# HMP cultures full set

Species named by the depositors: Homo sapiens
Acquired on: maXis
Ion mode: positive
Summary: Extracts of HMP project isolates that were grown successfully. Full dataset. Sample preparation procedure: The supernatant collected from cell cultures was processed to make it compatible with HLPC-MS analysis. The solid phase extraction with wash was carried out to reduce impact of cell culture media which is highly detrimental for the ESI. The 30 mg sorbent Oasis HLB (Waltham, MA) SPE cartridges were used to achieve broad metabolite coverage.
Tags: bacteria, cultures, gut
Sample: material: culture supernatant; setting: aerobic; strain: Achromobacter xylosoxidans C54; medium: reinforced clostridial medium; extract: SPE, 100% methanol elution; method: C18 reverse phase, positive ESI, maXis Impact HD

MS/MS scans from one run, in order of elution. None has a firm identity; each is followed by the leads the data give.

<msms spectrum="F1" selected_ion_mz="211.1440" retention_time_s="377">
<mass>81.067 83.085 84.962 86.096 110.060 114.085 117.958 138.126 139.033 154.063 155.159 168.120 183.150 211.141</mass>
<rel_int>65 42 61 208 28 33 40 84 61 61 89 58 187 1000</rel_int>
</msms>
Precursor loses CO to 183.150. Fragments with one fitting formula: 86.096 C5H12N+, 83.085 C6H11+. Possible markers: 86.096 (leucine or isoleucine immonium).

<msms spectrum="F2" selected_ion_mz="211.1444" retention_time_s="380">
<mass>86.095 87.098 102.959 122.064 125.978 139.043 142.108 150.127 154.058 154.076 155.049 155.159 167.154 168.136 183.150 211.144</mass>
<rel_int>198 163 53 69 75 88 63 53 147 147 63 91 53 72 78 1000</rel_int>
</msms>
Precursor loses CO to 183.150, CO2 to 167.154. Ion C11H19N2O2+, likely [M+H]+ of C11H18N2O2; structure open.

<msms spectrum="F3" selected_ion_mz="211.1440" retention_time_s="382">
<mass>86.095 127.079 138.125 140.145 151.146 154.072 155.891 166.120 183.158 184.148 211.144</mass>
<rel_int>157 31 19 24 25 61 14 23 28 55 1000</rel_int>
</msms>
Ion C11H19N2O2+, likely [M+H]+ of C11H18N2O2; structure open.

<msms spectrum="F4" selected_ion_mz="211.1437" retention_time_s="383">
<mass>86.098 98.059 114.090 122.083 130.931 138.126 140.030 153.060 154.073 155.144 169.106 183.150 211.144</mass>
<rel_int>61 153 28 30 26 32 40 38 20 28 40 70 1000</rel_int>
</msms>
Tentatively Cyclo(proline-leucine), CC(C)CC1NC(=O)C2CCCN2C1=O or a related isomer (C11H18N2O2, [M+H]+). Class: Carboxylic acids and derivatives. Estimated probability 0.60.
Chance of each structure for C11H18N2O2 [M+H]+: 0.39 Cyclo(proline-leucine), CC(C)CC1NC(=O)C2CCCN2C1=O; 0.16 CCCCC1NC(=O)C2CCCN2C1=O; 0.45 other

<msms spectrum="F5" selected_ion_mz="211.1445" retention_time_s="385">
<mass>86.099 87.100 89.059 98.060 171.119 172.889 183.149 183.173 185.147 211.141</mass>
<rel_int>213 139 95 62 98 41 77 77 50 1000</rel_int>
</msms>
Precursor loses CO to 183.149. Fragments with one fitting formula: 89.059 C4H9O2+. Possible markers: 89.059 (polyethylene glycol unit).

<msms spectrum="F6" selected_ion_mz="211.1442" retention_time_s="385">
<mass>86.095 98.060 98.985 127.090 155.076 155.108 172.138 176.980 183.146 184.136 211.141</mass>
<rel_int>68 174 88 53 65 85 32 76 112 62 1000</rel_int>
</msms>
Fragments with one fitting formula: 98.060 C5H8NO+, 86.095 C5H12N+. Possible markers: 86.095 (leucine or isoleucine immonium).

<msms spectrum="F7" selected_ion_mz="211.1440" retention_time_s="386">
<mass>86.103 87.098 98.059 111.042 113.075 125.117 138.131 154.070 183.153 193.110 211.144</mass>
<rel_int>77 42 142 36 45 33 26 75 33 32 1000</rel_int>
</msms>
Tentatively Cyclo(proline-leucine), CC(C)CC1NC(=O)C2CCCN2C1=O or a related isomer (C11H18N2O2, [M+H]+).

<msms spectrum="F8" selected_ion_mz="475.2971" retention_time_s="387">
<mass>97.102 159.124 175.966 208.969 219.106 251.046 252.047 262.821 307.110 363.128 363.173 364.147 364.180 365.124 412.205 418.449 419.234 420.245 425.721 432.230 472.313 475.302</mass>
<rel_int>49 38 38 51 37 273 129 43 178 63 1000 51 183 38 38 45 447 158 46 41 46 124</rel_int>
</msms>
Precursor loses C4H8 to 419.234. Tentatively bis(2,4-ditert-butylphenyl) hydrogen phosphate, CC(C)(C)c1ccc(OP(=O)(O)Oc2ccc(C(C)(C)C)cc2C(C)(C)C)c(C(C)(C)C)c1 (C28H43O4P, [M+H]+). Estimated probability 0.52.
Chance of each structure for C28H43O4P [M+H]+: 0.52 bis(2,4-ditert-butylphenyl) hydrogen phosphate, CC(C)(C)c1ccc(OP(=O)(O)Oc2ccc(C(C)(C)C)cc2C(C)(C)C)c(C(C)(C)C)c1; 0.04 bis(3,5-ditert-butylphenyl) hydrogen phosphate, CC(C)(C)c1cc(OP(=O)(O)Oc2cc(C(C)(C)C)cc(C(C)(C)C)c2)cc(C(C)(C)C)c1; 0.44 other

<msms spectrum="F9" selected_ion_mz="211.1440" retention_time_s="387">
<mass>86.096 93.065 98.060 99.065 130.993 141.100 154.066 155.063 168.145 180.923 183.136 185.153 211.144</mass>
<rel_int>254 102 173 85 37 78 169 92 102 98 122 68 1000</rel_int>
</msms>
Assigned ions: 98.060 C5H8NO+, 86.096 C5H12N+. Ion C11H19N2O2+, likely [M+H]+ of C11H18N2O2; structure open.

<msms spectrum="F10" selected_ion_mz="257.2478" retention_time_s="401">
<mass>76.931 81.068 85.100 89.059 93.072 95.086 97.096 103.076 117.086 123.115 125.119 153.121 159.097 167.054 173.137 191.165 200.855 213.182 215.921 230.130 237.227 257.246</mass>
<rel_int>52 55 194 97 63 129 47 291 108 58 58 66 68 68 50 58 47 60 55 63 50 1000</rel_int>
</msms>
Ion C16H33O2+, likely [M+H]+ of C16H32O2; structure open.

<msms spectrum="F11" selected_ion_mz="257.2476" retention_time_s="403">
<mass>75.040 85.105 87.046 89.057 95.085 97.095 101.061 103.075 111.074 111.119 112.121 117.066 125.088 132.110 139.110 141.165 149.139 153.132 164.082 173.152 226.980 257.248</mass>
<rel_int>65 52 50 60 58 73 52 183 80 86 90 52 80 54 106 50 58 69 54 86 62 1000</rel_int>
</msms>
Assigned ions: 139.110 C9H15O+, 103.075 C5H11O2+, 95.085 C7H11+. Composition C16H33O2+; not identified further.

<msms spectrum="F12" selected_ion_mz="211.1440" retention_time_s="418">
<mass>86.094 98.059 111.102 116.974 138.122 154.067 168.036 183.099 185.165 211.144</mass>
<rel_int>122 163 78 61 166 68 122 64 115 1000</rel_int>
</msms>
Ion C11H19N2O2+, likely [M+H]+ of C11H18N2O2; structure open.

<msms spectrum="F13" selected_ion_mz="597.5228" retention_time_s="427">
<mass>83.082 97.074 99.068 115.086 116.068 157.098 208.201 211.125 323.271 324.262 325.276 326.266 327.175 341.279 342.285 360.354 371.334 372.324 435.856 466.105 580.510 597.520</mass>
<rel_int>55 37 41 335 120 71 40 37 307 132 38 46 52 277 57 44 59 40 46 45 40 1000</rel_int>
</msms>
Tentative composition C35H69N2O5+. A better scan would help confirm this. Estimated probability 0.83.
Chance of each structure for C35H68N2O5 [M+H]+: 0.28 CCCCCCCCCCCCCCCC(=O)OC(CCCCCC)CCCCCCC(=O)NC(CCCN)C(=O)O; 0.72 other

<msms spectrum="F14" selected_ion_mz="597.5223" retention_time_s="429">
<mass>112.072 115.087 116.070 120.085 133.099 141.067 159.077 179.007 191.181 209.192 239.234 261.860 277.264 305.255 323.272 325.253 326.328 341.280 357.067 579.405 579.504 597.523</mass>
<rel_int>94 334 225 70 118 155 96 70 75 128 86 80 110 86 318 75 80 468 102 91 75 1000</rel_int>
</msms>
Tentative composition C35H69N2O5+. A better scan would help confirm this.

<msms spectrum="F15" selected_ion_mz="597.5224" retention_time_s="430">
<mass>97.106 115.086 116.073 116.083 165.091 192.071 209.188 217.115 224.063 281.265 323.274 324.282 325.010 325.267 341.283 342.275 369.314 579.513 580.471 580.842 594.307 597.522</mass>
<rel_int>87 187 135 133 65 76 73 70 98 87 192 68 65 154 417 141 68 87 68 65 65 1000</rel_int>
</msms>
Precursor loses H2O to 579.513. Tentative composition C35H69N2O5+. A better scan would help confirm this.

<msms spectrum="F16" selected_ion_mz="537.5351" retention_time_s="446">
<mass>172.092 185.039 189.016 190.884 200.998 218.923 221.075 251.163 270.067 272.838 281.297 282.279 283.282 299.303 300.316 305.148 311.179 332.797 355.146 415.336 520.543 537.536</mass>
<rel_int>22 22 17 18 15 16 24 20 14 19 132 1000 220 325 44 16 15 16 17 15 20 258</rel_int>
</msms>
Tentatively N-[2-(hexadecanoylamino)ethyl]hexadecanamide, CCCCCCCCCCCCCCCC(=O)NCCNC(=O)CCCCCCCCCCCCCCC or a related isomer (C34H68N2O2, [M+H]+). Class: Fatty Acyls. A better scan would help confirm this. Estimated probability 0.63.
Chance of each structure for C34H68N2O2 [M+H]+: 0.63 N-[2-(hexadecanoylamino)ethyl]hexadecanamide, CCCCCCCCCCCCCCCC(=O)NCCNC(=O)CCCCCCCCCCCCCCC; 0.37 other

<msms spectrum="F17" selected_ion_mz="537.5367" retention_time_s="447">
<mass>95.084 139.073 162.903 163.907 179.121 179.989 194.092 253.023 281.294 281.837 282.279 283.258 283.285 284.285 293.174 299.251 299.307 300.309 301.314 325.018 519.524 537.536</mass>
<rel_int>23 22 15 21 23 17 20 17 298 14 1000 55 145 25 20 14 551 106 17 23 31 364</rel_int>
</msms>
Tentatively N-[2-(hexadecanoylamino)ethyl]hexadecanamide, CCCCCCCCCCCCCCCC(=O)NCCNC(=O)CCCCCCCCCCCCCCC or a related isomer (C34H68N2O2, [M+H]+). Class: Fatty Acyls. Estimated probability 0.66.
Chance of each structure for C34H68N2O2 [M+H]+: 0.66 N-[2-(hexadecanoylamino)ethyl]hexadecanamide, CCCCCCCCCCCCCCCC(=O)NCCNC(=O)CCCCCCCCCCCCCCC; 0.34 other

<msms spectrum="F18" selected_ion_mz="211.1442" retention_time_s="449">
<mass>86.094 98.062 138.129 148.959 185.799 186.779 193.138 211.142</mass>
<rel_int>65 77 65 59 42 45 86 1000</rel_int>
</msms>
Ion C11H19N2O2+, likely [M+H]+ of C11H18N2O2; structure open.

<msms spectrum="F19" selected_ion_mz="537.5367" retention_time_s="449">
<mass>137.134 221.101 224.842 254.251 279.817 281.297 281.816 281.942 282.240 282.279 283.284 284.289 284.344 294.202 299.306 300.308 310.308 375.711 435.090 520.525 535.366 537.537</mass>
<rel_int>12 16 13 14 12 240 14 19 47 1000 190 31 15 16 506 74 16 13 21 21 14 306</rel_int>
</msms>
Fragments: 299.306 C18H39N2O+, 282.279 C18H36NO+, 282.240 C17H32NO2+, 281.297 C18H37N2+. Tentatively N-[2-(hexadecanoylamino)ethyl]hexadecanamide, CCCCCCCCCCCCCCCC(=O)NCCNC(=O)CCCCCCCCCCCCCCC or a related isomer (C34H68N2O2, [M+H]+). Class: Fatty Acyls. Estimated probability 0.67.
Chance of each structure for C34H68N2O2 [M+H]+: 0.67 N-[2-(hexadecanoylamino)ethyl]hexadecanamide, CCCCCCCCCCCCCCCC(=O)NCCNC(=O)CCCCCCCCCCCCCCC; 0.33 other

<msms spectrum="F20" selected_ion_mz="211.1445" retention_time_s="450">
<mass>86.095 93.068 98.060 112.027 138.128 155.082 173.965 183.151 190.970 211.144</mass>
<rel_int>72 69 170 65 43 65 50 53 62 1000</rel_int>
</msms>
Precursor loses C4H8 to 155.082. Ion C11H19N2O2+, likely [M+H]+ of C11H18N2O2; structure open. Estimated probability 0.86.
Chance of each structure for C11H18N2O2 [M+H]+: 0.10 Cyclo(proline-leucine), CC(C)CC1NC(=O)C2CCCN2C1=O; 0.90 other

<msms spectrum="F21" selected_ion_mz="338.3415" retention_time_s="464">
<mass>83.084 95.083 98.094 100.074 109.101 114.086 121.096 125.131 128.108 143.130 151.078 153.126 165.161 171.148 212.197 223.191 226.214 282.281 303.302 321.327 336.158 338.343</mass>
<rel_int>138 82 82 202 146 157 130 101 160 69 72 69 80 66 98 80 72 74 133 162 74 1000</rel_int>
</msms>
Precursor loses C4H8 to 282.281. Tentative composition C22H44NO+.

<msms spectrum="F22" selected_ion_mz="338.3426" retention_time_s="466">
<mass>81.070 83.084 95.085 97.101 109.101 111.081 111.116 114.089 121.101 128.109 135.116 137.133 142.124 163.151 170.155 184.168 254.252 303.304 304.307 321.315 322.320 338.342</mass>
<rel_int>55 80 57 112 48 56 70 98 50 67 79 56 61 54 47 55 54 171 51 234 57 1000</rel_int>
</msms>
Precursor loses NH3 to 321.315, H2O + NH3 to 303.304. A weak lead: FA 22:1 amide, C22H43NO, [M+H]+. Estimated probability 0.50.
